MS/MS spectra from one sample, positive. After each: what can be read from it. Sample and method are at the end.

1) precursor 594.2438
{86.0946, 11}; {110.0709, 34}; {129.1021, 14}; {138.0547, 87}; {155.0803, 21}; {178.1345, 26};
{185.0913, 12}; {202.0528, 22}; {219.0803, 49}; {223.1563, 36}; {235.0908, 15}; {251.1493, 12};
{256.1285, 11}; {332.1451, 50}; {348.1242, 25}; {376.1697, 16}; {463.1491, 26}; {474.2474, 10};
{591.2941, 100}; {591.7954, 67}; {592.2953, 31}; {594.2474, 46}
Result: C23H40N5O11S+; most likely C23H39N5O11S as [M+H]+. No structure assigned. Estimated probability 0.95. It comes off at 80 s.
Fragment ions: 110.0709: C5H8N3+; 129.1021: C6H13N2O+; 138.0547: C7H8NO2+; 155.0803: C5H9N5O+•; 178.1345: C10H16N3+; 185.0913: C8H13N2O3+; 202.0528: C8H12NO3S+; 256.1285: C11H18N3O4+; 332.1451: C13H22N3O7+; 376.1697: C15H26N3O8+; 463.1491: C17H27N4O9S+; 594.2474: C23H40N5O11S+ (precursor)

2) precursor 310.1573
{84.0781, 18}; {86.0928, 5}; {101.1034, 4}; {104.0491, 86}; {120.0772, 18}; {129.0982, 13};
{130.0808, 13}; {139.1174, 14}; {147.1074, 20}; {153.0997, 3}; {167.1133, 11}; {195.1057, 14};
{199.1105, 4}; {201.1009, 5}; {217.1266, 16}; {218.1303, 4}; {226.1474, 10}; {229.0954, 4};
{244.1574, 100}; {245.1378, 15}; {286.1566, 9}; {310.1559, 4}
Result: Ranked ion formulas (unconfirmed): C18H20N3O2+ (score 0.13, explains 47%). Small ions: 104.0491 C7H6N+. It comes off at 141 s.

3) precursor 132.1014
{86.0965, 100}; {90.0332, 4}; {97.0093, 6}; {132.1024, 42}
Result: Ion formula probably C6H14NO2+. Estimated probability 0.83. It comes off at 592 s.
Fragment ions: 86.0965: C5H12N+; 132.1024: C6H14NO2+ (precursor)
Ranked candidates for C6H13NO2 [M+H]+: Isoleucine, CCC(C)C(N)C(=O)O (14%); something else (86%)

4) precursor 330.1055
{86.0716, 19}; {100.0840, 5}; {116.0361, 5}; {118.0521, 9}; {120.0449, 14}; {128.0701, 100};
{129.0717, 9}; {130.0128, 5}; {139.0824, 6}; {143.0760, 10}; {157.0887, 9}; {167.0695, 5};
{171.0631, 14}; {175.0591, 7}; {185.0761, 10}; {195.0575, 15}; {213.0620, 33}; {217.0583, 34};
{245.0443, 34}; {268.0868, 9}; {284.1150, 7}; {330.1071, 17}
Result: Unassigned. It comes off at 151 s.

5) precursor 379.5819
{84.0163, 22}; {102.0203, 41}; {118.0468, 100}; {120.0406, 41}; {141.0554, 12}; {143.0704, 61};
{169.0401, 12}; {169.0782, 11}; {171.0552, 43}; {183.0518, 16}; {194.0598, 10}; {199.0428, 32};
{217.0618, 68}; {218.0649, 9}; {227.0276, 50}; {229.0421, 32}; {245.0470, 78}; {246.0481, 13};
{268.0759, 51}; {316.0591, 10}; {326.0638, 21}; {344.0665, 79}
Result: Small ions: 143.0704 C7H11O3+, 141.0554 C7H9O3+. It comes off at 160 s.

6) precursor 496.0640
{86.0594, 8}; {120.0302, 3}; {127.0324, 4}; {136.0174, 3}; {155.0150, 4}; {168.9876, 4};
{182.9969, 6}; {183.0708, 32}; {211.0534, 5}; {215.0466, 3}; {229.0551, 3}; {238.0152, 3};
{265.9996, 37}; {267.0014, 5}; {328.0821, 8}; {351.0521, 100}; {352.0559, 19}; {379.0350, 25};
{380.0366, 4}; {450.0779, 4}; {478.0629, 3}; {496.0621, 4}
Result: Reads as metal adduct ion. Estimated probability 0.50. It comes off at 156 s.

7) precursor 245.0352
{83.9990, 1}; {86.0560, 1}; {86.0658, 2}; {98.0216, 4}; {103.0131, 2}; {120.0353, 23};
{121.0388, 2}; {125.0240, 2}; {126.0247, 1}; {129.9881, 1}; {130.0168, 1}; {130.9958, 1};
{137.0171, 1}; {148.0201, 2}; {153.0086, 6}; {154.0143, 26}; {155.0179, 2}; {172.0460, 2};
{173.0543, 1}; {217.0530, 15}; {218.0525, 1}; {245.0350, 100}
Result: Probably not a sample metabolite as such: calcium adduct ion, CaC9H12NO3Na+. Estimated probability 0.64. It comes off at 154 s.

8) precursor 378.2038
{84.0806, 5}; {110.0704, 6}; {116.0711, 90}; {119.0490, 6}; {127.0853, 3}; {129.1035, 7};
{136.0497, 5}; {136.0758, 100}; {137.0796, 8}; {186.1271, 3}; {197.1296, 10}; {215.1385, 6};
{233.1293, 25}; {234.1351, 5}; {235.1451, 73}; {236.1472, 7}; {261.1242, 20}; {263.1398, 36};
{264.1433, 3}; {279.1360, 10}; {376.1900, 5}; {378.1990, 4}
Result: [M+H]+ of C19H27N3O5; a weak lead is Tyr-Val-Pro, CC(C)C(NC(=O)C(N)Cc1ccc(O)cc1)C(=O)N1CCCC1C(=O)O or something close to it. Likely class: Carboxylic acids and derivatives. Estimated probability 0.69. It comes off at 108 s.
Fragment ions: 84.0806: C5H10N+; 110.0704: C5H8N3+; 116.0711: C5H10NO2+; 119.0490: C8H7O+; 136.0497: C6H6N3O+; 136.0758: C8H10NO+; 197.1296: C10H17N2O2+; 215.1385: C10H19N2O3+; 233.1293: C13H17N2O2+; 235.1451: C13H19N2O2+; 261.1242: C14H17N2O3+; 263.1398: C14H19N2O3+; 279.1360: C17H17N3O+•; 378.1990: C19H28N3O5+ (precursor)
Ranked candidates for C19H27N3O5 [M+H]+: Tyr-Val-Pro, CC(C)C(NC(=O)C(N)Cc1ccc(O)cc1)C(=O)N1CCCC1C(=O)O (69%); Val-Tyr-Pro, CC(C)C(N)C(=O)NC(Cc1ccc(O)cc1)C(=O)N1CCCC1C(=O)O (12%); something else (19%)

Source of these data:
Organism: Escherichia coli
MS platform: maXis 4G
Preparation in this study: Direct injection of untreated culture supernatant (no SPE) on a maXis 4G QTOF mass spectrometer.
Extract: untreated, no SPE
Setting: American Gut bloom isolates
Method: direct injection, maXis 4G
Material: culture supernatant
Data set: AMG Bloom Attack untreated supernatant
